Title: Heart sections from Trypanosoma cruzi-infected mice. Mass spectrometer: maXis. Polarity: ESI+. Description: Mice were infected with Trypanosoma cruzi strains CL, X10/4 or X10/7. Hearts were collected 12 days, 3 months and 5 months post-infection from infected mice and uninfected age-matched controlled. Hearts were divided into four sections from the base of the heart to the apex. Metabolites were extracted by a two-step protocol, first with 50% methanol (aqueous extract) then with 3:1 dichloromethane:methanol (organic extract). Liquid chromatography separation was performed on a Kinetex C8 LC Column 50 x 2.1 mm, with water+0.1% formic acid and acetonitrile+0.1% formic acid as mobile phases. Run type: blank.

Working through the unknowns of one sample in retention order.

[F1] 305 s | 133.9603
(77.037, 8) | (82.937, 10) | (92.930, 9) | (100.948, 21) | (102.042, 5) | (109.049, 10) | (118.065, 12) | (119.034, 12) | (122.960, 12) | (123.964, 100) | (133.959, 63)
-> Likely inorganic or metal-containing ion.

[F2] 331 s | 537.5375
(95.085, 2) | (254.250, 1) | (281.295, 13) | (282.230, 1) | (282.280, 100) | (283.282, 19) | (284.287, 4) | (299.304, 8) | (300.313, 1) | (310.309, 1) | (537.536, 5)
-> Tentatively N-[2-(hexadecanoylamino)ethyl]hexadecanamide, CCCCCCCCCCCCCCCC(=O)NCCNC(=O)CCCCCCCCCCCCCCC or a related isomer (C34H68N2O2, [M+H]+). Likely class: Fatty Acyls.
Chance of each structure for C34H68N2O2 [M+H]+: N-[2-(hexadecanoylamino)ethyl]hexadecanamide, CCCCCCCCCCCCCCCC(=O)NCCNC(=O)CCCCCCCCCCCCCCC, p=68%; other, p=32%
Peaks: 537.536 = C34H69N2O2+ precursor; 299.304 = C18H39N2O+; 282.280 = C18H36NO+; 281.295 = C18H37N2+

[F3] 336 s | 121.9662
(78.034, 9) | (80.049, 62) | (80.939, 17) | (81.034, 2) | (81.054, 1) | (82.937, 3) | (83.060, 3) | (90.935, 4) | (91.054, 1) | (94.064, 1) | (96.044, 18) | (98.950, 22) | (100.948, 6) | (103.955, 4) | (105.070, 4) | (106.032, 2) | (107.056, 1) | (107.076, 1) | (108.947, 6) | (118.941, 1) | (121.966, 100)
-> Likely inorganic or metal-containing ion. This scan alone may not settle the call.

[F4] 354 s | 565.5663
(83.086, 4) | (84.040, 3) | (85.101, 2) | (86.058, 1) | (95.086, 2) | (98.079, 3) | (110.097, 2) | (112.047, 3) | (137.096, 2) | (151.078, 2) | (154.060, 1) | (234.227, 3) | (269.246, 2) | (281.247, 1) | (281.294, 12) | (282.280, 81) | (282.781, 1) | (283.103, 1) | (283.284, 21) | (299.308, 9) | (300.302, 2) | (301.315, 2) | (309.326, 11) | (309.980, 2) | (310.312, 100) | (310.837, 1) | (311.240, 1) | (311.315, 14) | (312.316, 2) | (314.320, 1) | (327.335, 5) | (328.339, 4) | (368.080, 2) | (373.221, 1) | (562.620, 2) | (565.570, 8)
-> [M+H]+ of C36H72N2O2; probably N-[2-(hexadecanoylamino)ethyl]octadecanamide, CCCCCCCCCCCCCCCCCC(=O)NCCNC(=O)CCCCCCCCCCCCCCC or a near isomer.
Chance of each structure for C36H72N2O2 [M+H]+: N-[2-(hexadecanoylamino)ethyl]octadecanamide, CCCCCCCCCCCCCCCCCC(=O)NCCNC(=O)CCCCCCCCCCCCCCC, p=72%; other, p=28%
Peaks: 565.570 = C36H73N2O2+ precursor; 327.335 = C20H43N2O+; 310.312 = C20H40NO+; 309.326 = C20H41N2+; 299.308 = C18H39N2O+; 282.280 = C18H36NO+; 281.294 = C18H37N2+; 83.086 = C6H11+

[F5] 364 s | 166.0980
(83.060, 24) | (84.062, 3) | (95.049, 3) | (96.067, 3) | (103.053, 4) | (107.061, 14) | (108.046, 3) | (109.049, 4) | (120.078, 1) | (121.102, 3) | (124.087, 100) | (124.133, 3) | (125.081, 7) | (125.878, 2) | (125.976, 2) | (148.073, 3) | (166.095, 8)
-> Tentative composition C8H12N3O+.
Peaks: 124.087 = C6H10N3+ (C2H2O lost); 107.061 = C6H7N2+ (C2H5NO lost); 83.060 = C4H7N2+ (C4H5NO lost)

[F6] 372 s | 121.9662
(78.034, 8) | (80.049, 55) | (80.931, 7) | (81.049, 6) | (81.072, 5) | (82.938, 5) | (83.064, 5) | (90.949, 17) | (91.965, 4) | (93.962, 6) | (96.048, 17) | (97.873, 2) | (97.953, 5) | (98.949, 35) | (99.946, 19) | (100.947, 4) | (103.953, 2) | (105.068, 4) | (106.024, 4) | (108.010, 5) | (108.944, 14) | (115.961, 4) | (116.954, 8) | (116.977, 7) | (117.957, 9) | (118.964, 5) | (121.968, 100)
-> Likely inorganic or metal-containing ion. This scan alone may not settle the call.

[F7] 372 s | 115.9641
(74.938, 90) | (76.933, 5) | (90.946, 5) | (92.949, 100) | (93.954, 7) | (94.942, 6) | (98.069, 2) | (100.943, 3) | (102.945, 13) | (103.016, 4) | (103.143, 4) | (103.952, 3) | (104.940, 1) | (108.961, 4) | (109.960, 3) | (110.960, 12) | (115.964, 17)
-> Likely inorganic or metal-containing ion.

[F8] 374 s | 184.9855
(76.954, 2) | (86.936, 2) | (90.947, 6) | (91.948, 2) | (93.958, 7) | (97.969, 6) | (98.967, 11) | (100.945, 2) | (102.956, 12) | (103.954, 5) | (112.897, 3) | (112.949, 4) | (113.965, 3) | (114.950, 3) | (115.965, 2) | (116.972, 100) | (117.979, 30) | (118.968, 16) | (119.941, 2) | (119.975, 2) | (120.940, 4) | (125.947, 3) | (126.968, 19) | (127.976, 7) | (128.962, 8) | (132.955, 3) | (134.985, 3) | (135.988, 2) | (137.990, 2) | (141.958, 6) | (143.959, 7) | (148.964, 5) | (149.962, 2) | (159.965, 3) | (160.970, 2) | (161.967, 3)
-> Likely inorganic or metal-containing ion.

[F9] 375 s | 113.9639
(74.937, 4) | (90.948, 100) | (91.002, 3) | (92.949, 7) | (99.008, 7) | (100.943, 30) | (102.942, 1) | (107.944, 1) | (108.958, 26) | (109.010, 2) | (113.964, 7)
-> Likely iron adduct ion: FeC2H4NO+.

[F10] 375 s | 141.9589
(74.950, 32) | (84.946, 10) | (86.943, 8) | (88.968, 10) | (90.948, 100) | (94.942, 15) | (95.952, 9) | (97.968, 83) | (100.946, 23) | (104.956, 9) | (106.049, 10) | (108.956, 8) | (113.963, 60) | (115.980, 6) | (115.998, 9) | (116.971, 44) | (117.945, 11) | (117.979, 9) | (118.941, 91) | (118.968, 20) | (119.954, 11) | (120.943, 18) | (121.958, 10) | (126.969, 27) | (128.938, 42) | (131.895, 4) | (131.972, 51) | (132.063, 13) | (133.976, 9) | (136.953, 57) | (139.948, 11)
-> Likely inorganic or metal-containing ion.

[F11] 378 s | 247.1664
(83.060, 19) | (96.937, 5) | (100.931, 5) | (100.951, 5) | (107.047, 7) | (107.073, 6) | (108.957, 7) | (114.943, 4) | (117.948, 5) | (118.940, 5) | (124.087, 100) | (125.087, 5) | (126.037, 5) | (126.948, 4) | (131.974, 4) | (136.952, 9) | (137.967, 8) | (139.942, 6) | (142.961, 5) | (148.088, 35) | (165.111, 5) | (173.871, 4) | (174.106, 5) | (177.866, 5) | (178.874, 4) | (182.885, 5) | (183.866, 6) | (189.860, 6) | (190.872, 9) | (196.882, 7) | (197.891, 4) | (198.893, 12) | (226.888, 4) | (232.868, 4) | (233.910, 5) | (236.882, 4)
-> Tentative composition C11H23N2O4+.
Peaks: 165.111 = C7H17O4+ (C4H6N2 lost); 107.047 = C2H7N2O3+; 83.060 = C4H7N2+

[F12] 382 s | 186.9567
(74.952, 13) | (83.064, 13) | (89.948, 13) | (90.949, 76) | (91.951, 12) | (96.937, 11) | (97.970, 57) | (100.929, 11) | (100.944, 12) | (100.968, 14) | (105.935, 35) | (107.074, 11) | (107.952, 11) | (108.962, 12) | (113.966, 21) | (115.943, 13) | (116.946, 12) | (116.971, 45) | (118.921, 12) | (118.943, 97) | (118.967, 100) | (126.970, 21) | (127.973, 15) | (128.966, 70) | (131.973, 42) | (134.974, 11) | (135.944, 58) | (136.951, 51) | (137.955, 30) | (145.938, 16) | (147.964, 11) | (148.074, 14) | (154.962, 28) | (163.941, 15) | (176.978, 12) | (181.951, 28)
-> Likely inorganic or metal-containing ion. This scan alone may not settle the call.

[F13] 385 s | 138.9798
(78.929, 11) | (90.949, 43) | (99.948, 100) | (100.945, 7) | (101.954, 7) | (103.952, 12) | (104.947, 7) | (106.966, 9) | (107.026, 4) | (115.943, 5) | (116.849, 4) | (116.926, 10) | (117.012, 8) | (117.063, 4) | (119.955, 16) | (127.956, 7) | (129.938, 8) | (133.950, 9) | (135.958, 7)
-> Likely inorganic or metal-containing ion. This scan alone may not settle the call.

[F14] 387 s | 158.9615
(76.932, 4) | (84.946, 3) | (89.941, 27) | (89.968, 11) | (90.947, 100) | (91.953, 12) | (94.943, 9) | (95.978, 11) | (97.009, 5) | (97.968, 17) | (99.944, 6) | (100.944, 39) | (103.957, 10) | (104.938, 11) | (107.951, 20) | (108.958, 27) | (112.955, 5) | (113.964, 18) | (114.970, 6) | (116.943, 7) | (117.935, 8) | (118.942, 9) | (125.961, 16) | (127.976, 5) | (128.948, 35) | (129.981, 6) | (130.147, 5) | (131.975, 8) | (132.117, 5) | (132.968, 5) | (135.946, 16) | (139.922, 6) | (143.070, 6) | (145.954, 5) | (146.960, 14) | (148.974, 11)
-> Likely inorganic or metal-containing ion. This scan alone may not settle the call.

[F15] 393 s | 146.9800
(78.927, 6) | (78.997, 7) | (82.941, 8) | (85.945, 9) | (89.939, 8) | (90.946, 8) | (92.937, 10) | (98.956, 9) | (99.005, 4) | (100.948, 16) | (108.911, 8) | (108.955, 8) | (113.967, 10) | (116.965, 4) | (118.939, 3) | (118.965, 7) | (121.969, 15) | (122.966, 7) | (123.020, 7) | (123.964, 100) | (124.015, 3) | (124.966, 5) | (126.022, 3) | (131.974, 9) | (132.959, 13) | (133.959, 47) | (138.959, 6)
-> Likely inorganic or metal-containing ion. This scan alone may not settle the call.
